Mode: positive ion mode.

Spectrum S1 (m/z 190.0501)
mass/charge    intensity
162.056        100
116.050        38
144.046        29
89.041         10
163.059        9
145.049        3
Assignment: [M+H]+ of C10H7NO3, probably Kynurenic acid, O=C(O)c1cc(=O)c2ccccc2[nH]1. Class: Quinolines and derivatives. Estimated probability 0.79. Observed at 79 s.
Structure candidates for C10H7NO3 [M+H]+, most likely first: Kynurenic acid, O=C(O)c1cc(=O)c2ccccc2[nH]1, p=0.79 | 8-hydroxy-2-quinolinecarboxylic acid, O=C(O)c1ccc2cccc(O)c2n1, p=0.05 | other, p=0.16
Assigned peaks: 162.056 C9H8NO2+ loss of CO | 144.046 C9H6NO+ loss of CH2O2 | 116.050 C8H6N+ loss of C2H2O3

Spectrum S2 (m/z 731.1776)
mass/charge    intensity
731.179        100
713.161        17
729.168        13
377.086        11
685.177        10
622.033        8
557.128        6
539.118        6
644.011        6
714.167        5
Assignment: Composition C32H36NaO18+; not identified further. Observed at 95 s.

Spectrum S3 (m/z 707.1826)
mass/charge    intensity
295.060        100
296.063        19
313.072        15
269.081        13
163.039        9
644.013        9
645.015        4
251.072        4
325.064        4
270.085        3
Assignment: [M+H]+ of C32H34O18; a weak lead is O=C(OC1CC(O)(C(=O)O)CC(O)C1O)C1=Cc2cc(O)c(O)cc2C(c2ccc(O)c(O)c2)C1C(=O)OC1CC(O)(C(=O)O)CC(O)C1O or something close to it. Class: Aryltetralin lignans. Estimated probability 0.51. Observed at 109 s.
Structure candidates for C32H34O18 [M+H]+, most likely first: O=C(OC1CC(O)(C(=O)O)CC(O)C1O)C1=Cc2cc(O)c(O)cc2C(c2ccc(O)c(O)c2)C1C(=O)OC1CC(O)(C(=O)O)CC(O)C1O, p=0.37 | O=C(C=Cc1cc(O)c2c(c1)C(c1ccc(O)c(O)c1)C(C(=O)OC1CC(O)(C(=O)O)CC(O)C1O)O2)OC1CC(O)(C(=O)O)CC(O)C1O, p=0.04 | O=C(C=Cc1ccc(O)c2c1C(C(=O)OC1CC(O)(C(=O)O)CC(O)C1O)C(c1ccc(O)c(O)c1)O2)OC1CC(O)(C(=O)O)CC(O)C1O, p=0.04 | O=C(C=Cc1cc(O)c2c(c1)C(C(=O)OC1CC(O)(C(=O)O)CC(O)C1O)C(c1ccc(O)c(O)c1)O2)OC1CC(O)(C(=O)O)CC(O)C1O, p=0.03 | other, p=0.52
Assigned peaks: 313.072 C17H13O6+ | 295.060 C17H11O5+ | 269.081 C16H13O4+ | 163.039 C9H7O3+

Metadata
Source given for the study: food fermentation metagenome
MS platform: maXis
Preparation in this study: Standard ethanol extraction; C18 reversed-phase UHPLC; Bruker maXis Impact QTOF, positive mode data-dependent MS/MS.
Extract: ethanol
Method: C18 UHPLC, positive mode, maXis Impact
Beverage type: tea
Material: Guayusa Tea; unsweetened guava; Runa
Project: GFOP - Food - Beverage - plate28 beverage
Keywords: food, beverage, GFOP
